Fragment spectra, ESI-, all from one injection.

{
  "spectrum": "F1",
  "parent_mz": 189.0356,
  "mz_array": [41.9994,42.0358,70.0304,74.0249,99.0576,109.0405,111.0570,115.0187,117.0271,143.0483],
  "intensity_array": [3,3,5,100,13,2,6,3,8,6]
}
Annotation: Fragments with one fitting formula: 111.0570 C5H7N2O-, 99.0576 C4H7N2O-, 74.0249 C2H4NO2-. Possible markers: 74.0249 (glycinate). tR 3.8 min.

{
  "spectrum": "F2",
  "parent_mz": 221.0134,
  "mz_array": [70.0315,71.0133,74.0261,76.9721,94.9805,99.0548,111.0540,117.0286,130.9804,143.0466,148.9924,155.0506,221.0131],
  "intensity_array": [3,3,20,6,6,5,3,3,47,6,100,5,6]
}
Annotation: Candidate ion formulas, none certain: C8H5N4O2S- 0.49. tR 3.8 min.

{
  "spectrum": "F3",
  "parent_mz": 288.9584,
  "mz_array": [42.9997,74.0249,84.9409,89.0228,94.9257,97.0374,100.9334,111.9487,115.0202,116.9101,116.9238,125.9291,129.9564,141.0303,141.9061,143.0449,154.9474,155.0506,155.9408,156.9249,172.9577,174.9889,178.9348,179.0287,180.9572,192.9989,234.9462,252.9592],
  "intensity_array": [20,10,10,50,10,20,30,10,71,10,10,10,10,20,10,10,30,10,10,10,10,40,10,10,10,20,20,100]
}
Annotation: Fragments with one fitting formula: 74.0249 C2H4NO2-. tR 3.8 min.

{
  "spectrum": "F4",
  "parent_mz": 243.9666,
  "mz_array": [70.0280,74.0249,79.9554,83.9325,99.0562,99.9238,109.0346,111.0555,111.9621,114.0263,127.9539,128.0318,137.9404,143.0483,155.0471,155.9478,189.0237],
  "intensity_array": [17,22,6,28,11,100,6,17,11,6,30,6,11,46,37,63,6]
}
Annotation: Likely inorganic or metal-containing ion. This scan alone may not settle the call. Estimated probability 0.78. tR 3.9 min.

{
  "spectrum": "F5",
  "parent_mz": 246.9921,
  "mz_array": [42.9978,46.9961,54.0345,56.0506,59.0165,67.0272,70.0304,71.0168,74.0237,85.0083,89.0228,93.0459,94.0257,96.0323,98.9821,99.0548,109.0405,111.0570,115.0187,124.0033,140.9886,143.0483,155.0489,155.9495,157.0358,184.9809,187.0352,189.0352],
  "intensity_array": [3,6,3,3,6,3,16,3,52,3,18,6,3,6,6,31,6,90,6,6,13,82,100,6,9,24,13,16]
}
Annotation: Unassigned. tR 3.9 min.

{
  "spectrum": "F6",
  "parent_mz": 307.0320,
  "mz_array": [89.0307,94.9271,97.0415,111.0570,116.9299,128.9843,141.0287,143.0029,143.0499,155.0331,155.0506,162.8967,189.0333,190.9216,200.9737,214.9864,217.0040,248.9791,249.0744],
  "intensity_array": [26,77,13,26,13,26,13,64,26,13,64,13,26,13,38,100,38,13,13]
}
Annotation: Fragments with one fitting formula: 111.0570 C5H7N2O-, 97.0415 C4H5N2O-. tR 3.9 min.

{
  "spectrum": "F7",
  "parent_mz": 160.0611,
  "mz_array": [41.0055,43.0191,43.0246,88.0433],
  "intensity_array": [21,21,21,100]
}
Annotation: Composition C6H10NO4-; not identified further. This scan alone may not settle the call. Some main peaks are unassigned, so the spectrum may be mixed. tR 3.9 min.

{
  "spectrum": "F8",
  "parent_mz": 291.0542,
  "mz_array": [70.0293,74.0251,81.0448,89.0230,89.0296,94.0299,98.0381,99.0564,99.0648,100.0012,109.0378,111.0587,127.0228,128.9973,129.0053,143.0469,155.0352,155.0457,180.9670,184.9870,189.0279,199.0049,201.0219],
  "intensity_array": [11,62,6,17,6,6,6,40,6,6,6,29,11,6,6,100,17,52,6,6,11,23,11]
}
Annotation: Fragments with one fitting formula: 99.0564 C4H7N2O-, 89.0230 C3H5O3-, 74.0251 C2H4NO2-, 70.0293 C3H4NO-. Possible markers: 89.0230 (lactate), 74.0251 (glycinate). The spectrum may be mixed. tR 3.9 min.

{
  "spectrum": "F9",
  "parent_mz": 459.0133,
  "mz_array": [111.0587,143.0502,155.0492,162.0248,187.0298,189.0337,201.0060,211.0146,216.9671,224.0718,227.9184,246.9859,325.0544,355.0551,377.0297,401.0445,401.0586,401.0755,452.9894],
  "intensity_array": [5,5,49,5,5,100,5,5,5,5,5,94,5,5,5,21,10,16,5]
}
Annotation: Candidate ion formulas, none certain: C16H15N2O10S2- 0.10. tR 3.9 min.

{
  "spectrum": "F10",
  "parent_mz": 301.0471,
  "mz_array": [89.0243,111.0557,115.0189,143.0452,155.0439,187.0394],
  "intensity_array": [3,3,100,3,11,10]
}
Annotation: Candidate ion formulas, none certain: C14H9N2O6- 0.32. tR 3.9 min.

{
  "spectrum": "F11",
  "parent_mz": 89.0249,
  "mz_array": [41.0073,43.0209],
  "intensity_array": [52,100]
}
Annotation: Composition C3H5O3-; not identified further. This scan alone may not settle the call. tR 3.9 min.

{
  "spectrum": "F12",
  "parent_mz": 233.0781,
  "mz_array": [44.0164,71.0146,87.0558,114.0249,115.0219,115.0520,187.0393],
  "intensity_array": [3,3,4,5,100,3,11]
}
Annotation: Candidate ion formulas, none certain: C9H17N2OS2- 0.34. tR 3.9 min.

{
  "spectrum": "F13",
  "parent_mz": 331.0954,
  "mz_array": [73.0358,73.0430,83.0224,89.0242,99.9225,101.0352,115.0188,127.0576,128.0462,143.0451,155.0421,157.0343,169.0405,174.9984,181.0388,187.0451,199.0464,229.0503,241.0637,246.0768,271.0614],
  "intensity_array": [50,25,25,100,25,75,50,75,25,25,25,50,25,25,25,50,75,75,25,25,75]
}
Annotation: Fragments with one fitting formula: 143.0451 C5H7N2O3-, 89.0242 C3H5O3-. Possible markers: 89.0242 (lactate). tR 3.9 min.

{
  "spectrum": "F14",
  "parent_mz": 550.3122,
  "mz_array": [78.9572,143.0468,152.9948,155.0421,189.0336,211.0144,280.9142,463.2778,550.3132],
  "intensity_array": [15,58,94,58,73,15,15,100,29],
  "ion": ["","C3H12O4P-","C3H6O5P-","","","","","","C26H49NO9P- precursor"]
}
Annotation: Composition C26H49NO9P-; not identified further. Likely class: Glycerophospholipids. This scan alone may not settle the call. Estimated probability 0.95. tR 3.9 min.

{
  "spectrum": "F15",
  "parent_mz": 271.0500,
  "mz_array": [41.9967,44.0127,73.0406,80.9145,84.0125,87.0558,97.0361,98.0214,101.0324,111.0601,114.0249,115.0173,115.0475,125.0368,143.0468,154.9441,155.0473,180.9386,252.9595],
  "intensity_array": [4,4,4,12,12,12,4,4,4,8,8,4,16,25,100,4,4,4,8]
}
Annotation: Tentative composition C8H14ClN2O6-. The selected precursor is its M+2 isotope peak. Estimated probability 0.61. tR 3.9 min.

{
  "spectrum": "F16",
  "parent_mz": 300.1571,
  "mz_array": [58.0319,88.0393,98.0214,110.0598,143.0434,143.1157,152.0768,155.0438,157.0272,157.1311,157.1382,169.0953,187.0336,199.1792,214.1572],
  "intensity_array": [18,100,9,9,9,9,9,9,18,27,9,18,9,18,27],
  "ion": ["","C3H6NO2-","","C6H8NO-","","","","","","","","","","",""]
}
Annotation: C13H22N3O5-; most likely C13H23N3O5 as [M-H]-. No structure assigned. This scan alone may not settle the call. Estimated probability 0.74. tR 3.9 min.
Possible structures for C13H23N3O5 [M-H]- (probability): (Ac)2-Lys-Ala, CC(=O)NCCCCC(NC(C)=O)C(=O)NC(C)C(=O)O 0.12; none of these 0.88

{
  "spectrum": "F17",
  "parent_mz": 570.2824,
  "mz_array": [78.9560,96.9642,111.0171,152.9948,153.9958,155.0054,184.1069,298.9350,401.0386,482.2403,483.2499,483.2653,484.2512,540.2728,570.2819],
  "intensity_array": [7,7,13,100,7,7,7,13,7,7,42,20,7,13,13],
  "ion": ["","","","C3H6O5P-","","","","","","","C25H40O7P-","","","C27H43NO8P-","C28H45NO9P- precursor"]
}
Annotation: A weak lead: LPS 22:5, C28H46NO9P, [M-H]-. Estimated probability 0.52. tR 3.9 min.

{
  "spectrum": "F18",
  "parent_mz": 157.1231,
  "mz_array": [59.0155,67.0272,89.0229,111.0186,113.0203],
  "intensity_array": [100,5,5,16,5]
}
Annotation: C9H17O2-; most likely C9H18O2 as [M-H]-. No structure assigned. Some main peaks are unassigned, so the spectrum may be mixed. tR 3.9 min.

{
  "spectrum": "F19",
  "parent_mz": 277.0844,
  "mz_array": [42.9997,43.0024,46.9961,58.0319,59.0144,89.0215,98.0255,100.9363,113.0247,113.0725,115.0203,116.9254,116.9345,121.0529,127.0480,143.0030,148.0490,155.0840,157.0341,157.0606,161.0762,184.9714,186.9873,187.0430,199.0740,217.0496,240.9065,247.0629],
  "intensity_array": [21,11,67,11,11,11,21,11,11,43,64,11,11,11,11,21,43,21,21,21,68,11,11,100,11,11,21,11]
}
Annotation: Fragments with one fitting formula: 113.0725 C5H9N2O-, 113.0247 C5H5O3-, 98.0255 C4H4NO2-, 59.0144 C2H3O2-. tR 4.0 min.

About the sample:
Organism or sample type: Homo sapiens
Acquired on: ABI Sciex 6600 TripleTOF
Preparation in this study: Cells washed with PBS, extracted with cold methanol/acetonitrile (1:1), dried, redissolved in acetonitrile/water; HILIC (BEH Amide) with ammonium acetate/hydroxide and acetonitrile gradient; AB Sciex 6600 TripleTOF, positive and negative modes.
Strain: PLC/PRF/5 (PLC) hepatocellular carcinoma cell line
Material: Cultured cells
Genotype: wild type
Sample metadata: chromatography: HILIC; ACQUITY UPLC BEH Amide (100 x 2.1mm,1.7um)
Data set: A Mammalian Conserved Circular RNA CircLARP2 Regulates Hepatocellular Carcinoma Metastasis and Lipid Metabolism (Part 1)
